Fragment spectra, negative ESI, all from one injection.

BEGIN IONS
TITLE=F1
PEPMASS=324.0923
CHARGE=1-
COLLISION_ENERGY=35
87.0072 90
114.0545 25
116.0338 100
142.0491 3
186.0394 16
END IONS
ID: Tentatively N-Glycolylneuraminic acid, O=C(CO)NC1C(O)CC(O)(C(=O)O)OC1C(O)C(O)CO (C11H19NO10, [M-H]-). Elutes at 6.9 min.

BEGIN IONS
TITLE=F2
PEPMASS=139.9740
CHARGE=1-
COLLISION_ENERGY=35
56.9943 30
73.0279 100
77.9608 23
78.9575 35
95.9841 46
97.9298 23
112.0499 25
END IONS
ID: Reads as inorganic or metal-containing ion. A better scan would help confirm this. (p = 0.78). Elutes at 7.0 min.

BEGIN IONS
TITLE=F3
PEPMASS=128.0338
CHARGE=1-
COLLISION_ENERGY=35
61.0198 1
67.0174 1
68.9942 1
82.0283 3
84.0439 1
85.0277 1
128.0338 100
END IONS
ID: Mass differences fit HNCO to 85.0277, CO2 to 84.0439, CH2O2 to 82.0283. Elutes at 7.1 min.

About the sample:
Source: Mus musculus
Acquired on: Thermo Q Exactive Orbitrap
Sample: method: HILIC, polarity switching, 13C-glucose tracing; genotype: Akita (diabetic dam); material: placenta; chromatography: HILIC; SeQuant ZIC-HILIC (150 x 2.1mm,5um)
Title: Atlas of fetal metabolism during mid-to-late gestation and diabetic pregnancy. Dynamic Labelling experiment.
